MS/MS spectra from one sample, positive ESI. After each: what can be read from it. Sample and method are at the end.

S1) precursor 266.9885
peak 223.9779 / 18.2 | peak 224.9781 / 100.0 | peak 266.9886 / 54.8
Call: Likely inorganic or metal-containing ion. tR 5361 s.

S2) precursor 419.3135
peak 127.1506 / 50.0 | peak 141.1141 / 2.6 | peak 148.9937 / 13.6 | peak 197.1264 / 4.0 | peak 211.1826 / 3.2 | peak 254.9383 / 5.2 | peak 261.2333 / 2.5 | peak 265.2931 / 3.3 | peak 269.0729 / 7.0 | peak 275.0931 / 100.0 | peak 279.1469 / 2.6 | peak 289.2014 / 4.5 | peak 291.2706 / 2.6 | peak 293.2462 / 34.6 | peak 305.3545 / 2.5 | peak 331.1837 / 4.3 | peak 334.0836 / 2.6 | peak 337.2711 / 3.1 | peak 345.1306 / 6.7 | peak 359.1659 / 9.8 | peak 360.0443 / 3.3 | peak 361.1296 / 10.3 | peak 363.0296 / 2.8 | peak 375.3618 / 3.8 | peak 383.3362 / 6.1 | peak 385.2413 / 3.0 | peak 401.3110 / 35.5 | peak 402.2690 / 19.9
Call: Ion formula probably C26H43O4+. Some main peaks are unassigned, so the spectrum may be mixed. tR 5364 s.

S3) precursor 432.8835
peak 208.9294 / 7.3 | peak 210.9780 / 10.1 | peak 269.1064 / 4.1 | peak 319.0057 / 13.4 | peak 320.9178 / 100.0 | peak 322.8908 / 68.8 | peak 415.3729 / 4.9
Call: Likely inorganic or metal-containing ion. tR 5368 s.

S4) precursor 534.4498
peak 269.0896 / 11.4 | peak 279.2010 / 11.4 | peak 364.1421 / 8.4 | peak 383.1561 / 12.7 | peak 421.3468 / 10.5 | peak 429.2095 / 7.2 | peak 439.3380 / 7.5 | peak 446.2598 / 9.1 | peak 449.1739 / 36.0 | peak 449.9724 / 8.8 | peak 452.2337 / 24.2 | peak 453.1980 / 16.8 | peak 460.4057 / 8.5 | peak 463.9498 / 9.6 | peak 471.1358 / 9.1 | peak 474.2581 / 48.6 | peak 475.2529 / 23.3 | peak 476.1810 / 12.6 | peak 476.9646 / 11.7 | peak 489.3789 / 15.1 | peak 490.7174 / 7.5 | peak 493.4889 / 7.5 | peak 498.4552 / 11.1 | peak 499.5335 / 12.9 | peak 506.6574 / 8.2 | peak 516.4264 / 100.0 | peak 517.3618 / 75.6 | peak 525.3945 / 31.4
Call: Ion formula probably C33H60NO4+. A better scan would help confirm this. Some main peaks are unassigned, so the spectrum may be mixed. tR 5369 s.

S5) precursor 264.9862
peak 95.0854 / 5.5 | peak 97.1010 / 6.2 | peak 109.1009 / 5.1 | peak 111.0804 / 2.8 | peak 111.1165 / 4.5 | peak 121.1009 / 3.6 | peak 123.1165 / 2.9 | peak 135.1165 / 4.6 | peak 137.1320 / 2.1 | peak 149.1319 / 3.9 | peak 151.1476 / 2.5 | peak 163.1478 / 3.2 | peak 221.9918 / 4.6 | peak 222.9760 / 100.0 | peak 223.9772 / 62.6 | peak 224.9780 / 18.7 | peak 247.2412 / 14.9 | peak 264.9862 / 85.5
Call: Neutral losses: C2H2O to 222.9760. tR 5372 s.

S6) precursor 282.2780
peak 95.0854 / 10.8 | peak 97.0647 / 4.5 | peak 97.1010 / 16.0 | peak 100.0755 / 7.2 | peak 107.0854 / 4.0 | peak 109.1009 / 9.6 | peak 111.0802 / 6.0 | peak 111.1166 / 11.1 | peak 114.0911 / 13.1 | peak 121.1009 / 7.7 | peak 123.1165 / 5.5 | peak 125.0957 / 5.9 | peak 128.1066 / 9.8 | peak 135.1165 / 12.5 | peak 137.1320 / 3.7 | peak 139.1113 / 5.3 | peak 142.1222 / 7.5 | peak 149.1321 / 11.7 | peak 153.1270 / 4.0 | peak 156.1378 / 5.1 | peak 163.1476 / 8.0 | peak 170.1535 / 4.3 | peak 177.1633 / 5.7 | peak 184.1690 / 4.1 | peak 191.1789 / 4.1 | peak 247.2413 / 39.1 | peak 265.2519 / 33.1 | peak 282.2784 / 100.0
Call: Tentatively the lipid FA 18:1 amide (C18H35NO, [M+H]+). tR 5374 s.
Peaks:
282.2784 precursor
265.2519 C18H33O+ loss of NH3
247.2413 C18H31+ loss of H2O + NH3
184.1690 C11H22NO+ loss of C7H14
170.1535 C10H20NO+ loss of C8H16
156.1378 C9H18NO+ loss of C9H18
153.1270 C10H17O+ loss of C8H19N
149.1321 C11H17+ loss of C7H19NO
142.1222 C8H16NO+ loss of C10H20
139.1113 C9H15O+ loss of C9H21N
137.1320 C10H17+ loss of C8H19NO
135.1165 C10H15+ loss of C8H21NO
128.1066 C7H14NO+ loss of C11H22
125.0957 C8H13O+ loss of C10H23N
123.1165 C9H15+ loss of C9H21NO
121.1009 C9H13+ loss of C9H23NO
114.0911 C6H12NO+ loss of C12H24
111.1166 C8H15+ loss of C10H21NO
111.0802 C7H11O+ loss of C11H25N
109.1009 C8H13+ loss of C10H23NO
107.0854 C8H11+ loss of C10H25NO
100.0755 C5H10NO+ loss of C13H26
97.1010 C7H13+ loss of C11H23NO
97.0647 C6H9O+ loss of C12H27N
95.0854 C7H11+ loss of C11H25NO

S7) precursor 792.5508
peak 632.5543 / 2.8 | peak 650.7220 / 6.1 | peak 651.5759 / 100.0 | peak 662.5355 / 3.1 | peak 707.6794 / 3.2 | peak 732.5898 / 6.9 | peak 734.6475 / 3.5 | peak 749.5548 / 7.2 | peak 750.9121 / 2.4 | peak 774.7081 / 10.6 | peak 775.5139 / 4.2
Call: Ion formula probably C45H79NO8P+. A better scan would help confirm this. tR 5380 s.

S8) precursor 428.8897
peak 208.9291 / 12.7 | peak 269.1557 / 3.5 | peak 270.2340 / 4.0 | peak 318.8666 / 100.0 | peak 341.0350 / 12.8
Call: Composition C9H16Cl6O4P+; not identified further. A better scan would help confirm this. Some main peaks are unassigned, so the spectrum may be mixed. tR 5387 s.

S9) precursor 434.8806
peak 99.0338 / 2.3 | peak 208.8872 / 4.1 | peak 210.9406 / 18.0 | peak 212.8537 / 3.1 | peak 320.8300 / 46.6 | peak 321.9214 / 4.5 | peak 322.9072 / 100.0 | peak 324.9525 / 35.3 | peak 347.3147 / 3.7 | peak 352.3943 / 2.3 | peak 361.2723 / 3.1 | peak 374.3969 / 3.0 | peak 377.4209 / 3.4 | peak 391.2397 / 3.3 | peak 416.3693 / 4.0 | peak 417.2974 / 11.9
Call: Likely inorganic or metal-containing ion. A better scan would help confirm this. tR 5390 s.

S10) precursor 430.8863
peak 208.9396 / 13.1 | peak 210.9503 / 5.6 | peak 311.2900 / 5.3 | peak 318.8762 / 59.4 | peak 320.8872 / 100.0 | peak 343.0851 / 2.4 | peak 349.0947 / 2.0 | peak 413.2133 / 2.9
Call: Likely inorganic or metal-containing ion. A better scan would help confirm this. tR 5393 s.

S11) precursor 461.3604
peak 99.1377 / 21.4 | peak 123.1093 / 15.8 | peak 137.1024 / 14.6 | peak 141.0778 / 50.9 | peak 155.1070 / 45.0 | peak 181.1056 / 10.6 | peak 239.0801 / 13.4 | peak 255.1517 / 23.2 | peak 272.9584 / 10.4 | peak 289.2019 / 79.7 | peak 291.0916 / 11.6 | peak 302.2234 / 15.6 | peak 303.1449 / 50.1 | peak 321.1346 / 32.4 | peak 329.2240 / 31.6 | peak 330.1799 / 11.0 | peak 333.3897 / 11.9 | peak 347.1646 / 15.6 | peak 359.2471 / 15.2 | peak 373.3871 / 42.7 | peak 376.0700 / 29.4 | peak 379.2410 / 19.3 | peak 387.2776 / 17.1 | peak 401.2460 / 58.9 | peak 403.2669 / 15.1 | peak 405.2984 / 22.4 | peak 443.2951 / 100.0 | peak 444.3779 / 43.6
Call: Neutral losses: C4H8 to 405.2984. By mass alone: 155.1070 C9H15O2+. tR 5395 s.

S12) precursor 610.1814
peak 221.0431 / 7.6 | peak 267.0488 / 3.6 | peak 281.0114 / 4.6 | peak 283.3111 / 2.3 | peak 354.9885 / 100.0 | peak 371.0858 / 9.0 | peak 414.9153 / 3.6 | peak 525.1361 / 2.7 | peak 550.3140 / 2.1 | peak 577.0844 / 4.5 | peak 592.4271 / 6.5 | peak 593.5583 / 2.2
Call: Likely siloxane background ion. A better scan would help confirm this. tR 5399 s.

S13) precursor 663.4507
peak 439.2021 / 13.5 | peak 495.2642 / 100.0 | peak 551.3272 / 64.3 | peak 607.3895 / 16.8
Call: Likely Tris(2,4-di-tert-butylphenyl)phosphate, CC(C)(C)c1ccc(OP(=O)(Oc2ccc(C(C)(C)C)cc2C(C)(C)C)Oc2ccc(C(C)(C)C)cc2C(C)(C)C)c(C(C)(C)C)c1 (C42H63O4P, [M+H]+). Likely class: Organic phosphoric acids and derivatives. tR 5400 s.
Structure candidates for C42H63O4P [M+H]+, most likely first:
Tris(2,4-di-tert-butylphenyl)phosphate, CC(C)(C)c1ccc(OP(=O)(Oc2ccc(C(C)(C)C)cc2C(C)(C)C)Oc2ccc(C(C)(C)C)cc2C(C)(C)C)c(C(C)(C)C)c1, p=0.80
tris(3,5-ditert-butylphenyl) phosphate, CC(C)(C)c1cc(OP(=O)(Oc2cc(C(C)(C)C)cc(C(C)(C)C)c2)Oc2cc(C(C)(C)C)cc(C(C)(C)C)c2)cc(C(C)(C)C)c1, p=0.04
something else, p=0.16
Peaks:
607.3895 C38H56O4P+ loss of C4H8
551.3272 C34H48O4P+ loss of C8H16
495.2642 C30H40O4P+ loss of C12H24
439.2021 C26H32O4P+

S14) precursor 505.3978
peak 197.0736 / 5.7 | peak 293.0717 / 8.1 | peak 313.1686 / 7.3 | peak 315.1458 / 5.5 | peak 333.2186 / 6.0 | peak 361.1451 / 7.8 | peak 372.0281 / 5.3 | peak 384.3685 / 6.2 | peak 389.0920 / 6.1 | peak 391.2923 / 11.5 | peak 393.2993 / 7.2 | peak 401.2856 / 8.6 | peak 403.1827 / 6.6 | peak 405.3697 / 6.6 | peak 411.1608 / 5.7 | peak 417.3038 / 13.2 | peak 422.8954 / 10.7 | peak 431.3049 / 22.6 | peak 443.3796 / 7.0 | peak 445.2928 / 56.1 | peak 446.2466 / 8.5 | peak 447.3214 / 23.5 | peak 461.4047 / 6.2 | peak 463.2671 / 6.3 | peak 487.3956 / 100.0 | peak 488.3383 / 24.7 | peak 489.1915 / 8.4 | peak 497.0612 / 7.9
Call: Ion formula probably C30H53N2O4+. A better scan would help confirm this. tR 5403 s.

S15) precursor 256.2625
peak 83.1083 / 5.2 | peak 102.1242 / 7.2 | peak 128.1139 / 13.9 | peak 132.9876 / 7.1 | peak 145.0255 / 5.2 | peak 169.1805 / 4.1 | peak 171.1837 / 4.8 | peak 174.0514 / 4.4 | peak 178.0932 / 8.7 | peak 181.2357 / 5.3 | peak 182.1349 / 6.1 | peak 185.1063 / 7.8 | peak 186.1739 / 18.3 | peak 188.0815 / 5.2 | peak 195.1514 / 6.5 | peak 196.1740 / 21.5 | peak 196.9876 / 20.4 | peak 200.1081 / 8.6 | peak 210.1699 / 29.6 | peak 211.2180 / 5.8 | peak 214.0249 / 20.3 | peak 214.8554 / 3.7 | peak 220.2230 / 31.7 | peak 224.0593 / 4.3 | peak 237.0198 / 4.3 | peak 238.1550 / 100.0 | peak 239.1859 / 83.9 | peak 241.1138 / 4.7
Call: Ion formula probably C16H34NO+. tR 5404 s.

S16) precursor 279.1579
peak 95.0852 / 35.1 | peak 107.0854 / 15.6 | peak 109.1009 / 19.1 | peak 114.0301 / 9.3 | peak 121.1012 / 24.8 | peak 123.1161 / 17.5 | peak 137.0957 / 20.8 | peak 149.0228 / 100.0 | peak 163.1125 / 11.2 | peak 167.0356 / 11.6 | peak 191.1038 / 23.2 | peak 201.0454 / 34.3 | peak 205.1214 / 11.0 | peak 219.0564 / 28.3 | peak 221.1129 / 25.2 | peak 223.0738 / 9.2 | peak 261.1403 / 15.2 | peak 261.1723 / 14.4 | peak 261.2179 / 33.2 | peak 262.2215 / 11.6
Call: Ion C16H23O4+, likely [M+H]+ of C16H22O4; structure open. Likely class: Benzene and substituted derivatives. A better scan would help confirm this. tR 5406 s.
Peaks:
205.1214 C13H17O2+ loss of C3H6O2
149.0228 C8H5O3+ loss of C8H18O
137.0957 C9H13O+ loss of C7H10O3
123.1161 C9H15+ loss of C7H8O4
121.1012 C9H13+ loss of C7H10O4
109.1009 C8H13+ loss of C8H10O4
107.0854 C8H11+ loss of C8H12O4
95.0852 C7H11+ loss of C9H12O4

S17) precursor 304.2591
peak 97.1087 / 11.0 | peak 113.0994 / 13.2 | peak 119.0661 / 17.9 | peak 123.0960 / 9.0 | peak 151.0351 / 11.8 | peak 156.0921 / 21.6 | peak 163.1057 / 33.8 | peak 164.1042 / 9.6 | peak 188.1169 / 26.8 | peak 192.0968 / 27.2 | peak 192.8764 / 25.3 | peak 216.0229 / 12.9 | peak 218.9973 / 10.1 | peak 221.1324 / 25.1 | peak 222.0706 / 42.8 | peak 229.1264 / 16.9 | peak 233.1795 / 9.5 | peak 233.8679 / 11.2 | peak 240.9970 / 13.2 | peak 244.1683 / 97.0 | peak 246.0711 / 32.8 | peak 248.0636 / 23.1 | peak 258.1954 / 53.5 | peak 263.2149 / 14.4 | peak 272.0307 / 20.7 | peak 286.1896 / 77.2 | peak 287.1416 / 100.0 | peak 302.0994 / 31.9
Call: Ion formula probably C18H35NNaO+. Another ion of the same compound would help confirm this. Some main peaks are unassigned, so the spectrum may be mixed. tR 5408 s.

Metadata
Sample origin: Mus musculus
MS platform: LTQ Orbitrap Velos
Preparation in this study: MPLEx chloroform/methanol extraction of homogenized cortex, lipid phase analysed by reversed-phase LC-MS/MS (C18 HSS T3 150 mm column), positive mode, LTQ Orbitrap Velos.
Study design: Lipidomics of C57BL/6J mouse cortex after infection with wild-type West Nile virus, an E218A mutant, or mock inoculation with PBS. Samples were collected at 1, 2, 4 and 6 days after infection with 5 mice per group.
Run details: time: 2 days; strain: C57BL/6J; method: LC-MS/MS lipidomics, positive mode, C18 150 mm; extract: MPLEx chloroform/methanol, lipid phase; treatment: West Nile virus E218A mutant; material: brain cortex
Project: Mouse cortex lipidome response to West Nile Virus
